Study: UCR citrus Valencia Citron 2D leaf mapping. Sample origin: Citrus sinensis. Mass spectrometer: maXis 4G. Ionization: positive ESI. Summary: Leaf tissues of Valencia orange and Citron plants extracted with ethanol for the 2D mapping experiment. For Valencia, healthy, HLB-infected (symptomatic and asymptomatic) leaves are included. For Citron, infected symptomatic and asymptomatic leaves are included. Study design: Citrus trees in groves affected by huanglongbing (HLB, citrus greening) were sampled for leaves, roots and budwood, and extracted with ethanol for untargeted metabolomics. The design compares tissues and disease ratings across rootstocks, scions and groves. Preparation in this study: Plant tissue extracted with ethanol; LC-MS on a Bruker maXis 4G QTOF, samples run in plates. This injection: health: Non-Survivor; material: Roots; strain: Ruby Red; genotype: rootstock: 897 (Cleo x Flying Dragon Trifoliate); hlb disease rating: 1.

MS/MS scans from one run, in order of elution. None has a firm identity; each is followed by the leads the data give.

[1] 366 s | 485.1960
131.0485 , 5.0 "C9H7O+" | 159.0423 , 7.5 "C10H7O2+" | 189.0551 , 12.0 "C11H9O3+" | 201.0573 , 5.0 | 229.0879 , 7.7 | 243.1005 , 100.0 "C15H15O3+" | 244.1037 , 7.9 | 245.1110 , 4.2 | 259.0948 , 19.6 "C15H15O4+" | 485.2019 , 7.1
-> Tentative composition C30H29O6+. Confidence 0.84.

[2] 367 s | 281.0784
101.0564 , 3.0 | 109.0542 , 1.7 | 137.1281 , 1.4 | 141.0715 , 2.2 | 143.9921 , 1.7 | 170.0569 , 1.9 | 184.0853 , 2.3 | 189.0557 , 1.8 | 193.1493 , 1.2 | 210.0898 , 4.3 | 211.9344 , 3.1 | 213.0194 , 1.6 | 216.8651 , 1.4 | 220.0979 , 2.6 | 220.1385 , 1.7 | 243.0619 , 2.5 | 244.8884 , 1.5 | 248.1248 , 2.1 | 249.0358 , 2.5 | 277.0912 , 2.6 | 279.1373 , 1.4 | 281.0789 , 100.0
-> The ion is C15H14NaO4+. This ion alone may not settle the call.

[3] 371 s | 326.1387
255.0518 , 14.3 | 270.0747 , 100.0 "C15H12NO4+ loss of C4H8" | 271.0775 , 8.8 | 326.1391 , 21.2 "precursor"
-> Ion C19H20NO4+, likely [M+H]+ of C19H19NO4; structure open. This scan alone may not settle the call. Confidence 0.71.
Structure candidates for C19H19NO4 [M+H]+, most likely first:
- 0.10 Buxifoliadine C, COc1cc2[nH]c3c(O)cccc3c(=O)c2c(O)c1CC=C(C)C
- 0.03 Junosine, CC(C)=CCc1c(O)cc2c(c1O)c(=O)c1cccc(O)c1n2C
- 0.03 Glycocitrine-I, CC(C)=CCc1c(O)cc(O)c2c(=O)c3cccc(O)c3n(C)c12
- 0.84 none of these

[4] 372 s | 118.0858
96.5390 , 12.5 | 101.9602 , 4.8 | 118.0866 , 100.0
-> Tentative composition C5H12NO2+. This scan alone may not settle the call.

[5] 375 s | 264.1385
131.0488 , 100.0 "C9H7O+" | 132.0517 , 13.2 | 134.0955 , 10.9 "C9H12N+" | 264.1368 , 53.4 "precursor"
-> Ion C18H18NO+, likely [M+H]+ of C18H17NO; structure open. Confidence 0.88.
Structure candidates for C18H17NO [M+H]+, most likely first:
- 0.49 N-methyl-3-phenyl-N-[(Z)-2-phenylethenyl]prop-2-enamide, CN(C=Cc1ccccc1)C(=O)C=Cc1ccccc1
- 0.51 none of these

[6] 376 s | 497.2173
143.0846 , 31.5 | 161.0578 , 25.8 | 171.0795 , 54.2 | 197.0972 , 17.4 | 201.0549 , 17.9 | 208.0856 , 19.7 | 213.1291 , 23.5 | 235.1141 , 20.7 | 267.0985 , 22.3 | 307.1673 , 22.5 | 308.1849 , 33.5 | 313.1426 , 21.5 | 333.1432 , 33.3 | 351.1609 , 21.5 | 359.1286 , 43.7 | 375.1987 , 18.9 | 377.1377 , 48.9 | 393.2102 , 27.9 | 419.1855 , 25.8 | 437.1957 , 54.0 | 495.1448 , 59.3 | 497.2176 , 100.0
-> Tentative composition C28H33O8+. This scan alone may not settle the call.

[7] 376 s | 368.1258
105.0327 , 4.7 "C7H5O+" | 149.0101 , 4.3 | 177.0704 , 3.5 "C14H9+" | 201.0246 , 4.7 | 204.1008 , 12.9 | 224.1063 , 6.7 "C15H14NO+" | 225.1110 , 3.9 | 246.0437 , 3.9 | 246.0916 , 18.2 "C17H12NO+" | 247.0960 , 3.9 | 264.1014 , 4.5 | 285.0157 , 4.7 | 287.1012 , 3.9 "C18H16NaO2+ loss of C4H3NO" | 294.0927 , 5.0 "C21H12NO+ loss of CH7NaO2" | 312.8163 , 4.3 | 313.9399 , 3.5 | 315.0896 , 5.8 | 323.1737 , 5.6 | 330.0865 , 3.5 | 338.0737 , 3.5 | 339.2119 , 3.2 | 368.1240 , 100.0 "precursor"
-> Ion C22H19NNaO3+, likely [M+Na]+ of C22H19NO3; structure open. This ion alone may not settle the call. Confidence 0.76.

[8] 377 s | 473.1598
159.0439 , 4.1 "C10H7O2+" | 175.0400 , 14.8 "C10H7O3+" | 187.0362 , 7.0 | 189.0564 , 4.4 | 201.0536 , 5.7 "C12H9O3+" | 203.0674 , 20.0 | 229.0852 , 100.0 "C14H13O3+" | 230.0908 , 18.3 | 415.1215 , 4.8
-> Ion C28H25O7+, likely [M+H]+ of C28H24O7; structure open. This scan alone may not settle the call. Confidence 0.85.

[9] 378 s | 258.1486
144.0797 , 14.9 "C10H10N+" | 172.0757 , 34.4 "C11H10NO+ loss of C5H10O" | 173.0780 , 6.5 | 189.0516 , 8.1 | 202.0853 , 100.0 "C12H12NO2+ loss of C4H8" | 203.0926 , 11.5 | 216.1059 , 7.5 | 243.1011 , 4.7 | 258.1484 , 79.8 "precursor"
-> Ion C16H20NO2+, likely [M+H]+ of C16H19NO2; structure open. Likely class: Quinolines and derivatives. Confidence 0.83.
Structure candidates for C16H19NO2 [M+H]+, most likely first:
- 0.31 4-methoxy-1-methyl-3-(3-methylbut-2-enyl)quinolin-2-one, COc1c(CC=C(C)C)c(=O)n(C)c2ccccc12
- 0.69 none of these

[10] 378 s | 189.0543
103.0545 , 4.6 "C8H7+ loss of C3H2O3" | 131.0500 , 59.7 "C9H7O+ loss of C2H2O2" | 132.0512 , 4.3 | 133.0512 , 2.8 | 170.1643 , 2.7 | 189.0548 , 100.0 "precursor"
-> Ion C11H9O3+, likely [M+H]+ of C11H8O3; structure open. This scan alone may not settle the call. Confidence 0.81.

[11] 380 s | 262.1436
131.0488 , 39.0 "C9H7O+" | 132.0502 , 7.0 | 189.0544 , 100.0 "C11H9O3+ loss of C4H11N" | 190.0574 , 14.3 | 203.0704 , 4.5 "C12H11O3+ loss of C3H9N" | 245.1173 , 77.5 "C15H17O3+ loss of NH3" | 246.1237 , 12.5 | 247.1234 , 6.6
-> [M+NH4]+ of C15H16O3; best candidate, uncertain: Osthole, COc1ccc2ccc(=O)oc2c1CC=C(C)C. Likely class: Coumarins and derivatives. Confidence 0.56.
Structure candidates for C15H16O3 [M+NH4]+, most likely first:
- 0.56 Osthole, COc1ccc2ccc(=O)oc2c1CC=C(C)C
- 0.44 none of these

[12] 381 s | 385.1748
116.0393 , 7.4 | 119.0504 , 12.5 "C8H7O+" | 132.0451 , 9.4 "C8H6NO+" | 133.0623 , 11.5 | 134.0579 , 61.7 | 136.0680 , 6.6 | 149.0541 , 9.7 "C4H9N2O4+" | 151.0623 , 6.6 | 156.9550 , 7.9 | 159.1153 , 6.4 "C12H15+" | 161.0948 , 9.9 "C11H13O+" | 184.0749 , 6.6 "C12H10NO+" | 199.1053 , 8.7 | 218.1181 , 100.0 "C13H16NO2+" | 219.1258 , 20.7 | 256.0880 , 6.4 | 266.0562 , 7.7 | 329.1608 , 6.1 | 352.0166 , 6.4 | 363.0620 , 9.2 | 367.1673 , 10.2 "C21H23N2O4+ loss of H2O" | 383.1439 , 11.2
-> Ion C21H25N2O5+, likely [M+H]+ of C21H24N2O5; structure open. Confidence 0.83.

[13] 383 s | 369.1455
107.0833 , 6.2 | 111.0633 , 6.5 | 120.0442 , 100.0 "C7H6NO+" | 121.0472 , 16.7 | 134.0553 , 12.3 | 157.8774 , 11.1 | 186.0909 , 15.1 "C12H12NO+" | 204.0555 , 8.6 | 204.1024 , 96.3 "C12H14NO2+" | 205.1113 , 23.5 | 232.0977 , 11.1 "C13H14NO3+" | 232.8786 , 7.4 | 247.0438 , 6.5 | 251.0725 , 7.4 | 253.9306 , 6.5 | 303.1532 , 8.6 | 314.9218 , 7.4 | 321.0467 , 6.8 | 345.0832 , 7.7 | 347.0223 , 8.0 | 351.2787 , 10.5 | 369.1487 , 11.4
-> Tentative composition C20H21N2O5+. Confidence 0.60.
Structure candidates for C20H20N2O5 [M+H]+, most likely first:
- 0.15 CC(C)C(C(=O)Nc1ccc(C(=O)O)cc1)N1C(=O)COc2ccccc21
- 0.04 Cc1c(NC(=O)C2CCCO2)cccc1C(=O)Nc1ccccc1C(=O)O
- 0.81 none of these

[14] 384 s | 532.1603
114.0551 , 5.8 "C5H8NO2+" | 178.0507 , 4.7 "C9H8NO3+" | 244.9407 , 4.5 | 245.0815 , 13.5 "C14H13O4+" | 258.0766 , 4.1 "C14H12NO4+" | 272.0568 , 6.7 "C14H10NO5+" | 273.0644 , 6.1 | 286.0751 , 4.8 | 287.0818 , 35.4 | 288.0865 , 100.0 "C15H14NO5+" | 289.0900 , 22.7 | 339.0270 , 4.1 | 471.9926 , 4.1 | 529.3726 , 6.4 | 532.1604 , 22.8 "precursor"
-> Ion C29H26NO9+, likely [M+H]+ of C29H25NO9; structure open. Confidence 0.76.
Structure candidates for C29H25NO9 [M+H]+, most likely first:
- 0.45 COc1cc(O)c2c(=O)c3ccc(O)c(OC4c5c(ccc6ccc(=O)oc56)OC(C)(C)C4O)c3n(C)c2c1
- 0.55 none of these

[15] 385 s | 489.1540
147.0405 , 4.5 | 173.0819 , 6.7 "C8H13O4+" | 175.0342 , 12.2 | 187.0409 , 5.1 | 203.0694 , 69.4 "C12H11O3+" | 204.0676 , 5.7 | 219.0732 , 4.1 | 227.0752 , 5.5 | 245.0810 , 100.0 "C14H13O4+" | 246.0878 , 15.2 | 392.0159 , 4.9
-> Tentative composition C28H25O8+. Confidence 0.64.
